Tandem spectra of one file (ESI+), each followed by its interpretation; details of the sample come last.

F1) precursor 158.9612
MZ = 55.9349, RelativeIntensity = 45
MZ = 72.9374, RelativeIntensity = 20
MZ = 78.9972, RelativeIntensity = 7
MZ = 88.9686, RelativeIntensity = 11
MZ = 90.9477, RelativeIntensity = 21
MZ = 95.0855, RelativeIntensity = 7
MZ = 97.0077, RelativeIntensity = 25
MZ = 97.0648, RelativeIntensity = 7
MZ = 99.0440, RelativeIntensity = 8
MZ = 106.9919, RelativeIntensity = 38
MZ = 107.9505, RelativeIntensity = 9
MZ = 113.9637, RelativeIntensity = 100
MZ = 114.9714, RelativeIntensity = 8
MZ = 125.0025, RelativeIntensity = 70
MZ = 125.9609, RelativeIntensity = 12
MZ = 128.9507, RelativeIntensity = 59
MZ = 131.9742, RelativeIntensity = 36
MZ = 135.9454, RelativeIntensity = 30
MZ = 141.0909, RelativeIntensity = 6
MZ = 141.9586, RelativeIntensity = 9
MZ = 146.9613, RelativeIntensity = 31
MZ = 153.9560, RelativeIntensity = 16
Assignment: Reads as inorganic or metal-containing ion. Estimated probability 0.80. It comes off at 62 s.

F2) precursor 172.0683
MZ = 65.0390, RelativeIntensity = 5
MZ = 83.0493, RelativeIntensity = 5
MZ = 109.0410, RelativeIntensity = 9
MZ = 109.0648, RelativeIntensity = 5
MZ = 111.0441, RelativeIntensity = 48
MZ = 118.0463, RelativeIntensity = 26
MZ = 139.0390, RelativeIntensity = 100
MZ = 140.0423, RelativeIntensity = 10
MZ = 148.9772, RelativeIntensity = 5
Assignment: Ion C8H11O4+, likely [M+H]+ of C8H10O4; structure open. What was isolated is the M+1 isotope of that ion. Estimated probability 0.93. It comes off at 62 s.

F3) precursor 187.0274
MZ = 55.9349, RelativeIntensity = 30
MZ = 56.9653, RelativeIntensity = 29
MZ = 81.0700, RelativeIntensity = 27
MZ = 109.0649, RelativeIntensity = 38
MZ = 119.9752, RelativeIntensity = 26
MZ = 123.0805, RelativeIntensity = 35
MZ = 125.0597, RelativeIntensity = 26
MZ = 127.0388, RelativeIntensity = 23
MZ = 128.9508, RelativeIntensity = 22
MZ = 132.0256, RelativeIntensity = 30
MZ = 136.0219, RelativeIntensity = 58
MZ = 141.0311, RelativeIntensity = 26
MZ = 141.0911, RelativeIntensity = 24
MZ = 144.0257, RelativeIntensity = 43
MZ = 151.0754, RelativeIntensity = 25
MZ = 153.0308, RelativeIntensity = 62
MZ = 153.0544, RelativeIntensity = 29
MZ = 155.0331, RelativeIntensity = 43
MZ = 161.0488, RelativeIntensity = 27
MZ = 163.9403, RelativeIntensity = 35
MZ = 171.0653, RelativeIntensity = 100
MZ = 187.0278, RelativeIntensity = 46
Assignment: No confident formula. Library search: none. It comes off at 63 s.

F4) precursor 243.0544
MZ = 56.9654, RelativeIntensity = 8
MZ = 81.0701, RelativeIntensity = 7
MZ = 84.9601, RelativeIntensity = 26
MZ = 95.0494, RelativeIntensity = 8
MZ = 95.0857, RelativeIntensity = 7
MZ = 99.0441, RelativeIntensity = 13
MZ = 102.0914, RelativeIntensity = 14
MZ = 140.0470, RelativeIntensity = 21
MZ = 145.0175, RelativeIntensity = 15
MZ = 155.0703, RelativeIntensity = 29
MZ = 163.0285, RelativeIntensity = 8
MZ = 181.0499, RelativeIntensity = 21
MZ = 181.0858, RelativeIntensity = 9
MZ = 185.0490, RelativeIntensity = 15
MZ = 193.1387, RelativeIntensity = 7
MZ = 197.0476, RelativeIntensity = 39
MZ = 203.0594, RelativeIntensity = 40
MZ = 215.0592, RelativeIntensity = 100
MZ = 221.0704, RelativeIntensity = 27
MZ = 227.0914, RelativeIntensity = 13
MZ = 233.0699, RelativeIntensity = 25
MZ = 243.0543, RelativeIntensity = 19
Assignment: Losses from the precursor: CO to 215.0592. Low-mass fragments fit 95.0857 C7H11+, 81.0701 C6H9+. No confident formula. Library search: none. It comes off at 73 s.

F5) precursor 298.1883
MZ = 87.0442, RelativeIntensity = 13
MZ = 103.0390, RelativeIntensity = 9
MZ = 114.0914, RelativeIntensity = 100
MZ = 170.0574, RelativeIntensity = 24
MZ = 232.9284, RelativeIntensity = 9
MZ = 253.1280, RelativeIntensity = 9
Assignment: Tentative composition C12H28NO7+. This scan alone may not settle the call. Estimated probability 0.72. It comes off at 66 s.
Peak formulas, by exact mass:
- 87.0442 = C4H7O2+
- 103.0390 = C4H7O3+ loss of C8H21NO4
- 253.1280 = C10H21O7+ loss of C2H7N

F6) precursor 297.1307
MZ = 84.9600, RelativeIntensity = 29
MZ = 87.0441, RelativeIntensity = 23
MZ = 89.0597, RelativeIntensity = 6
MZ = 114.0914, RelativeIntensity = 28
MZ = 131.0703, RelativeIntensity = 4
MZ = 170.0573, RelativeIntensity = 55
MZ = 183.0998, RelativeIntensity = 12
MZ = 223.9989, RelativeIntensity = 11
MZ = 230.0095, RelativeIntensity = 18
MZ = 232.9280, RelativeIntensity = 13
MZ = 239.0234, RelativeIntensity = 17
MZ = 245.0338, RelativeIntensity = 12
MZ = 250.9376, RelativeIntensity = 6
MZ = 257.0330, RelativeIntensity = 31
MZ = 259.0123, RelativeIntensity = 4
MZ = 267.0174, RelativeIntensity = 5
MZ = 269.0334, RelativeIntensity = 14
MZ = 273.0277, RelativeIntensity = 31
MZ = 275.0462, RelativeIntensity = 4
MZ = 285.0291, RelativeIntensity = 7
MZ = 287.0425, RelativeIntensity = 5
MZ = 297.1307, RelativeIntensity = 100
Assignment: Tentative composition C13H22NaO6+. This ion alone may not settle the call. It comes off at 63 s.

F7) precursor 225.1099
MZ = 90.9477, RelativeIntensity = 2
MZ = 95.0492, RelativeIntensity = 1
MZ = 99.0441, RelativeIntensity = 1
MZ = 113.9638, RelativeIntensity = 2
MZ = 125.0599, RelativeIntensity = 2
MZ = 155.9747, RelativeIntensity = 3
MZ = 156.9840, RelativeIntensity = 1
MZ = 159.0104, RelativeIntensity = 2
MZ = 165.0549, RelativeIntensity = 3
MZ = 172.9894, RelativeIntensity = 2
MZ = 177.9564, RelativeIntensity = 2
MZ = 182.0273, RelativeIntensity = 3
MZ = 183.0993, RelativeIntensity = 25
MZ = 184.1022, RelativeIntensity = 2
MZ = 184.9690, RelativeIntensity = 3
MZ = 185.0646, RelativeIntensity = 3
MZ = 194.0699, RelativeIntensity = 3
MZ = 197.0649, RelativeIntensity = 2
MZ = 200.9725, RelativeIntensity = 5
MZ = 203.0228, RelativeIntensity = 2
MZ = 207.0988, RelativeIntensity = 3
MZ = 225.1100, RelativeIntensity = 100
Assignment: Ion C10H18NaO4+, likely [M+Na]+ of C10H18O4; structure open. This scan alone may not settle the call. Estimated probability 0.78. It comes off at 63 s.
Peak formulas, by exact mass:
- 95.0492 = C6H7O+ loss of C4H11NaO3
- 99.0441 = C5H7O2+ loss of C5H11NaO2
- 125.0599 = C7H9O2+ loss of C3H9NaO2
- 183.0993 = C8H16NaO3+ loss of C2H2O
- 207.0988 = C10H16NaO3+ loss of H2O
- 225.1100 = precursor

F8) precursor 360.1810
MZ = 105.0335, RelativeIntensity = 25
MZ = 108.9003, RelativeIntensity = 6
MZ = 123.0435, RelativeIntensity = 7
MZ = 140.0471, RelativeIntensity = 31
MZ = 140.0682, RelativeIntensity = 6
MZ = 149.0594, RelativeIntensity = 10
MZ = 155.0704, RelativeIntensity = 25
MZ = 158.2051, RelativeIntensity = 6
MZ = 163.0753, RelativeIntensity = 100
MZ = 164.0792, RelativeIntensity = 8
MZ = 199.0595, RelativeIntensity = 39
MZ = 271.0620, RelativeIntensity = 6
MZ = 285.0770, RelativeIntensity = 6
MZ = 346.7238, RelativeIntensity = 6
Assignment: Tentative composition C20H26NO5+. Estimated probability 0.81. It comes off at 66 s.
Peak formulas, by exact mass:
- 105.0335 = C7H5O+
- 123.0435 = C7H7O2+
- 140.0471 = C7H8O3+•
- 149.0594 = C9H9O2+
- 155.0704 = C8H11O3+
- 163.0753 = C10H11O2+ loss of C10H15NO3
- 199.0595 = C9H11O5+ loss of C11H15N
Ranked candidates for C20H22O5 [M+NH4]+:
- Di(propylene glycol) dibenzoate, CC(COCC(C)OC(=O)c1ccccc1)OC(=O)c1ccccc1: 31%
- 2-(2-benzoyloxypropoxy)propyl benzoate, CC(COC(=O)c1ccccc1)OCC(C)OC(=O)c1ccccc1: 10%
- 3-(3-benzoyloxypropoxy)propyl benzoate, O=C(OCCCOCCCOC(=O)c1ccccc1)c1ccccc1: 9%
- 2-(1-benzoyloxypropan-2-yloxy)propyl benzoate, CC(COC(=O)c1ccccc1)OC(C)COC(=O)c1ccccc1: 4%
- other: 46%

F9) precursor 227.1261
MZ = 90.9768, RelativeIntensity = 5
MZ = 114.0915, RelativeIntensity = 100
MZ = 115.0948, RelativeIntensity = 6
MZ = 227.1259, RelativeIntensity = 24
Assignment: Tentative composition C12H19O4+. This scan alone may not settle the call. Much of the strong signal is not assigned to this ion. It comes off at 70 s.

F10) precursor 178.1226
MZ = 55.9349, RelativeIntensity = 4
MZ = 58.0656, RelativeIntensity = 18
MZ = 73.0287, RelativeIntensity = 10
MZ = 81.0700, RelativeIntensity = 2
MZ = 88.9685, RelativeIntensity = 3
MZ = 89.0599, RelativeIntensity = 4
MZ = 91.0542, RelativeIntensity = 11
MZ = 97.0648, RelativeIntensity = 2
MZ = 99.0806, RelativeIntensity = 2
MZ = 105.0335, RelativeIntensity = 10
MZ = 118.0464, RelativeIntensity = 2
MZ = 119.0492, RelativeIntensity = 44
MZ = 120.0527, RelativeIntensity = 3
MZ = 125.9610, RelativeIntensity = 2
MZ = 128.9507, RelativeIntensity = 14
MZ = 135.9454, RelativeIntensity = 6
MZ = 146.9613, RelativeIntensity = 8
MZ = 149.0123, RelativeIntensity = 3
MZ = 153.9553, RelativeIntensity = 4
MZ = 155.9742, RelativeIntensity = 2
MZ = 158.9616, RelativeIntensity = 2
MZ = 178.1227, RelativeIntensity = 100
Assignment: Ion C11H16NO+, likely [M]+ of C11H16NO; structure open. Estimated probability 0.82. It comes off at 64 s.
Peak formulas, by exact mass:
- 58.0656 = C3H8N+ loss of C8H8O
- 81.0700 = C6H9+ loss of C5H7NO
- 91.0542 = C7H7+ loss of C4H9NO
- 97.0648 = C6H9O+ loss of C5H7N
- 99.0806 = C6H11O+ loss of C5H5N
- 105.0335 = C7H5O+ loss of C4H11N
- 119.0492 = C8H7O+ loss of C3H9N
- 178.1227 = precursor
Ranked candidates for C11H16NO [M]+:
- trimethyl(phenacyl)azanium, C[N+](C)(C)CC(=O)c1ccccc1: 51%
- other: 49%

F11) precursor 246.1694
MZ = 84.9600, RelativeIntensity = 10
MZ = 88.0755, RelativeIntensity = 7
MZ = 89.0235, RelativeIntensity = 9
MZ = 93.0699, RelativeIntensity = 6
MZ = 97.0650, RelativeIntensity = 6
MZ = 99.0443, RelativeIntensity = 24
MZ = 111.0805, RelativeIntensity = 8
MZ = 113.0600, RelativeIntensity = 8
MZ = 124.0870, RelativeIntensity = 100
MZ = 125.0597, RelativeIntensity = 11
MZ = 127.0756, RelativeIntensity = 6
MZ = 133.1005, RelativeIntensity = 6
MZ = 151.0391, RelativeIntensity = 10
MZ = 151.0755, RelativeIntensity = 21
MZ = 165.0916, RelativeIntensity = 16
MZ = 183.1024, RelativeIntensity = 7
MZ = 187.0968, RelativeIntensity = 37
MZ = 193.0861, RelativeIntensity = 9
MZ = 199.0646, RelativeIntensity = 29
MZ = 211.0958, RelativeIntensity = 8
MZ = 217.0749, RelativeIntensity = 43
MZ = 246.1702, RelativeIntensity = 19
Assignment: Ion C12H24NO4+, likely [M]+ of C12H24NO4; structure open. It comes off at 70 s.

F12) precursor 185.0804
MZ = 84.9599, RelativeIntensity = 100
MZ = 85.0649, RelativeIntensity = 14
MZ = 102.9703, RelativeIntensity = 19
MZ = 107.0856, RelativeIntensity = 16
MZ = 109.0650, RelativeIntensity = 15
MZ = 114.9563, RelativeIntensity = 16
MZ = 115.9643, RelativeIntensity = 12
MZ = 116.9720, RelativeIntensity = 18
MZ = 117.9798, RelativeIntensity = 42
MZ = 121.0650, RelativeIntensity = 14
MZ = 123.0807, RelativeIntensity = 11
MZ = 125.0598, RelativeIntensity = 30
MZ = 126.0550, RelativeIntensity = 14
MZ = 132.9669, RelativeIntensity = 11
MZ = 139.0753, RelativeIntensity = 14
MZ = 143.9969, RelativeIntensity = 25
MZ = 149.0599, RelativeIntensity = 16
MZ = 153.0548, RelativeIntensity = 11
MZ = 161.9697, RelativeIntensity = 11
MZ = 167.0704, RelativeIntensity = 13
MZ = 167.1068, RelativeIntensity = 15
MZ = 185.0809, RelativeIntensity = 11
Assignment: Ion C9H13O4+, likely [M+H]+ of C9H12O4; structure open. Much of the strong signal is not assigned to this ion. It comes off at 69 s.

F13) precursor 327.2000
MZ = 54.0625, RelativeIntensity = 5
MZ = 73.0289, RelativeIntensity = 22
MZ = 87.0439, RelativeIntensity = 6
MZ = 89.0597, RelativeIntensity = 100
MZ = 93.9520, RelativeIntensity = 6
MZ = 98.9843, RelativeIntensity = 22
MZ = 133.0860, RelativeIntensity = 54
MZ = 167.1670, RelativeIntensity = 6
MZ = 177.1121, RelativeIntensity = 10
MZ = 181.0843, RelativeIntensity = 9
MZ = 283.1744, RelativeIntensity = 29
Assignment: Tentatively heptaethylene glycol, OCCOCCOCCOCCOCCOCCOCCO (C14H30O8, [M+H]+). Class: Organooxygen compounds. Estimated probability 0.58. It comes off at 72 s.
Peak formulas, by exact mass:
- 73.0289 = C3H5O2+
- 87.0439 = C4H7O2+
- 89.0597 = C4H9O2+
- 133.0860 = C6H13O3+ loss of C8H18O5
- 177.1121 = C8H17O4+ loss of C6H14O4
- 283.1744 = C12H27O7+ loss of C2H4O
Ranked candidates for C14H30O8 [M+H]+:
- heptaethylene glycol, OCCOCCOCCOCCOCCOCCOCCO: 58%
- other: 42%

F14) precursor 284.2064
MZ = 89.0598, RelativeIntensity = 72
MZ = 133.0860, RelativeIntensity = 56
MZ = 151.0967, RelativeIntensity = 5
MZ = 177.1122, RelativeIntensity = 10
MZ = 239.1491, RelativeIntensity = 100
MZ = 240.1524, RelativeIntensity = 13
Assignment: Tentatively 3,6,9,12,15-Pentaoxaheptadecan-1-ol, CCOCCOCCOCCOCCOCCO (C12H26O6, [M+NH4]+). Estimated probability 0.55. It comes off at 71 s.
Peak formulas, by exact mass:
- 89.0598 = C4H9O2+ loss of C8H21NO4
- 133.0860 = C6H13O3+ loss of C6H17NO3
- 151.0967 = C6H15O4+ loss of C6H15NO2
- 239.1491 = C10H23O6+ loss of C2H7N
Ranked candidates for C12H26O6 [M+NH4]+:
- 3,6,9,12,15-Pentaoxaheptadecan-1-ol, CCOCCOCCOCCOCCOCCO: 55%
- other: 45%

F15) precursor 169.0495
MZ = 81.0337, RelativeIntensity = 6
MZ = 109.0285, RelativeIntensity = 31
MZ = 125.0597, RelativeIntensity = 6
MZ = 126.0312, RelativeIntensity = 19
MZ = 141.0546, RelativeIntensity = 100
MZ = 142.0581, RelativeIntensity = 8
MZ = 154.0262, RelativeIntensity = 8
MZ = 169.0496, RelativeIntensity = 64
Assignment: Ion C8H9O4+, likely [M+H]+ of C8H8O4; structure open. Estimated probability 0.83. It comes off at 63 s.
Peak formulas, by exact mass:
- 81.0337 = C5H5O+ loss of C3H4O3
- 109.0285 = C6H5O2+ loss of C2H4O2
- 125.0597 = C7H9O2+ loss of CO2
- 126.0312 = C6H6O3+•
- 141.0546 = C7H9O3+ loss of CO
- 169.0496 = precursor
Ranked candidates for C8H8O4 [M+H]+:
- 2,6-Dimethoxyquinone, COC1=CC(=O)C=C(OC)C1=O: 30%
- 2,5-Dimethoxy-1,4-benzoquinone, COC1=CC(=O)C(OC)=CC1=O: 17%
- 4,5-dimethoxycyclohexa-3,5-diene-1,2-dione, COC1=CC(=O)C(=O)C=C1OC: 9%
- 3,5-dimethoxycyclohexa-3,5-diene-1,2-dione, COC1=CC(=O)C(=O)C(OC)=C1: 5%
- other: 39%

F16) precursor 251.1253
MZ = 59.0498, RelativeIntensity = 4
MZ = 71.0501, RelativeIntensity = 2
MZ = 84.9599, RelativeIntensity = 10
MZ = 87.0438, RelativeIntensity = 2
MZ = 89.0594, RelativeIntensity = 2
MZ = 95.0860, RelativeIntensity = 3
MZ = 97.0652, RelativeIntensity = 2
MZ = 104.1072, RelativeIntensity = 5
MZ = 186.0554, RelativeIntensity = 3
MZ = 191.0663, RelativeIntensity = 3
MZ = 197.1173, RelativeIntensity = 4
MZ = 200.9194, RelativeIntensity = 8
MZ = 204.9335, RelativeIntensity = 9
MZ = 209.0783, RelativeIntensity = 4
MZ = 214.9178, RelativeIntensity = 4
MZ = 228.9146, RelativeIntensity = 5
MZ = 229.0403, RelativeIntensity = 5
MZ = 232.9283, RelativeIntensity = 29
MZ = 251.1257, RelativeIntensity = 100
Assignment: Tentative composition C12H20NaO4+. This ion alone may not settle the call. It comes off at 68 s.

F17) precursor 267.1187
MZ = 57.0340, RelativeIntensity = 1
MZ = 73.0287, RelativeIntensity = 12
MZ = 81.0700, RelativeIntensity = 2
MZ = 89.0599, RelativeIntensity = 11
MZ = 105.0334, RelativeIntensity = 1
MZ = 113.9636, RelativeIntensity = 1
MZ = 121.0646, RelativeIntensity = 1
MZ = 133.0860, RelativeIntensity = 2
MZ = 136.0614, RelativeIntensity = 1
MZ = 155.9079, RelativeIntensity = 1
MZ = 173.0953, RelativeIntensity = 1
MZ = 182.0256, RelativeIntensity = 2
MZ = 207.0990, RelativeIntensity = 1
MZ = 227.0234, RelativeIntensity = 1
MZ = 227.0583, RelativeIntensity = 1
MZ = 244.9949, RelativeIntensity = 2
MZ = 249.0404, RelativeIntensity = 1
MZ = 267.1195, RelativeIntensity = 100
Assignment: Tentative composition C12H20NaO5+. This scan alone may not settle the call. Estimated probability 0.71. It comes off at 65 s.
Peak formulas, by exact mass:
- 57.0340 = C3H5O+
- 73.0287 = C3H5O2+ loss of C9H15NaO3
- 81.0700 = C6H9+ loss of C6H11NaO5
- 89.0599 = C4H9O2+ loss of C8H11NaO3
- 105.0334 = C7H5O+ loss of C5H15NaO4
- 121.0646 = C8H9O+ loss of C4H11NaO4
- 133.0860 = C6H13O3+ loss of C6H7NaO2
- 173.0953 = C12H13O+ loss of H7NaO4
- 207.0990 = C10H16NaO3+ loss of C2H4O2
- 267.1195 = precursor

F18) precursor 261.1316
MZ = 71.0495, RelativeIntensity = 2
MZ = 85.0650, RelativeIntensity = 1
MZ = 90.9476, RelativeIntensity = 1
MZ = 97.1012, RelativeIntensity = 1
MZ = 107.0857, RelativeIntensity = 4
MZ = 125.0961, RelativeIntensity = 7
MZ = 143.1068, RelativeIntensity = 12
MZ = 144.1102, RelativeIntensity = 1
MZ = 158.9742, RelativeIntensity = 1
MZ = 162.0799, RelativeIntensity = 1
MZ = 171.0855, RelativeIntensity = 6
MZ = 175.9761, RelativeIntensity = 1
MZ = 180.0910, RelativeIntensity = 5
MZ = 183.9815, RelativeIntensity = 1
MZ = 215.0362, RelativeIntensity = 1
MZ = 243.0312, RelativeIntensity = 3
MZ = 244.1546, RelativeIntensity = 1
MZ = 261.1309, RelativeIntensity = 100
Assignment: Low-mass fragments fit 107.0857 C8H11+, 97.1012 C7H13+, 71.0495 C4H7O+. No confident formula. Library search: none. It comes off at 61 s.

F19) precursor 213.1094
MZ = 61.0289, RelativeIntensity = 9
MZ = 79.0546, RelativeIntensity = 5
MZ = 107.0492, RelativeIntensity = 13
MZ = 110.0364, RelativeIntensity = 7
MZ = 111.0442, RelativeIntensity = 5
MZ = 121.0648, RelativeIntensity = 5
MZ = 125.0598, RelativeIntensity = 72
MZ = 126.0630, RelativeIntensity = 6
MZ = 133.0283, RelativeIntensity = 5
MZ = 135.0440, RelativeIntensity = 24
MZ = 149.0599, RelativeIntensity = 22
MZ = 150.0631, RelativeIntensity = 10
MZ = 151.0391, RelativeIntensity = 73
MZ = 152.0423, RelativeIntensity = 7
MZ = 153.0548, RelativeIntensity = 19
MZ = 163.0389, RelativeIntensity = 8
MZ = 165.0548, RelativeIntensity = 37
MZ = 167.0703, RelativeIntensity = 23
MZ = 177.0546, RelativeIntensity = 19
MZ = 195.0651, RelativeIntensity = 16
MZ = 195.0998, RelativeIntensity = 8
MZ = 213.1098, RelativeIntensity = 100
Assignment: Tentative composition C9H18NaO4+. The call may need more than this one scan. Much of the strong signal is not assigned to this ion. It comes off at 64 s.

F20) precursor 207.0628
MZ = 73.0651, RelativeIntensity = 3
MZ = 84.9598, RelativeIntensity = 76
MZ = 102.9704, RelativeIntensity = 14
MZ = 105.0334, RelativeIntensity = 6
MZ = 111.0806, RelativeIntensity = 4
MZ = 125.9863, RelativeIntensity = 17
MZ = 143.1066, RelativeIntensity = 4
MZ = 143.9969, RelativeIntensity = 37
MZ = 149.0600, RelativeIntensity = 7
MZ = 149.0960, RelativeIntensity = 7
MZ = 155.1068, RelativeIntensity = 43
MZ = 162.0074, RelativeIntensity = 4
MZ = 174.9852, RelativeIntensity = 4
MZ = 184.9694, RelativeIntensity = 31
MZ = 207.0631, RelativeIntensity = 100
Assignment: Composition C9H12NaO4+; not identified further. This ion alone may not settle the call. Much of the strong signal is not assigned to this ion. It comes off at 68 s.

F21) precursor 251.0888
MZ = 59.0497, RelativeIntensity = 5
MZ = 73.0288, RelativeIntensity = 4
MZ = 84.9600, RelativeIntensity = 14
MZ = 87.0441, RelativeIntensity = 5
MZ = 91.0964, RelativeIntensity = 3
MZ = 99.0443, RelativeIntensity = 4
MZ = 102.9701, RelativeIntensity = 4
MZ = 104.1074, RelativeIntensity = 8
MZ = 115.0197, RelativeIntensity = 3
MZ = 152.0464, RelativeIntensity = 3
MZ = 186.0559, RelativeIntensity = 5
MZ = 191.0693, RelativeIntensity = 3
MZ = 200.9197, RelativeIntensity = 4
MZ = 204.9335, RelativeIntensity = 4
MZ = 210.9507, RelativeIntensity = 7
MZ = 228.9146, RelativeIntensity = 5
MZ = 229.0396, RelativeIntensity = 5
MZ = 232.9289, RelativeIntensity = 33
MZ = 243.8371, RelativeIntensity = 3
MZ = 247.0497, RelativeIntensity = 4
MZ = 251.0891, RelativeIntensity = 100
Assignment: Tentative composition C11H16NaO5+. This scan alone may not settle the call. It comes off at 71 s.

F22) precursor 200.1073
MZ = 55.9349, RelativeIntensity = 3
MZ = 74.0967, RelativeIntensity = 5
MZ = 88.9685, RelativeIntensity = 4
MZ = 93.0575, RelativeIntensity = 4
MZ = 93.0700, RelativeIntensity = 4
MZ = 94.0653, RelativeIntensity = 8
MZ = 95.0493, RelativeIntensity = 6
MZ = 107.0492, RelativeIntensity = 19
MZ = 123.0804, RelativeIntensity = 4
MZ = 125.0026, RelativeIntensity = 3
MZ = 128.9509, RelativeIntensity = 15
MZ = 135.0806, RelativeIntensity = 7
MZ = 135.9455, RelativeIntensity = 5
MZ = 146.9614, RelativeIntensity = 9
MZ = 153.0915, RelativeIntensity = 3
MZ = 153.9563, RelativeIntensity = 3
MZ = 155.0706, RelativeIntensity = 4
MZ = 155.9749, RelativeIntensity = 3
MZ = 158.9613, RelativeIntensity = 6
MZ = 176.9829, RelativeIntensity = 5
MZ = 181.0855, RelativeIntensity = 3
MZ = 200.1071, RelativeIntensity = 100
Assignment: Ion C13H14NO+, likely [M+H]+ of C13H13NO; structure open. It comes off at 73 s.

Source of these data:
Organism or sample type: Homo sapiens
Mass spectrometer: Q Exactive
Run details: material: oral cavity swab; time: day 4; method: C18 reverse phase, positive ESI, Q Exactive; extract: ethanol-water (9:1)
Tags: SEED, untargeted metabolomics, fecal
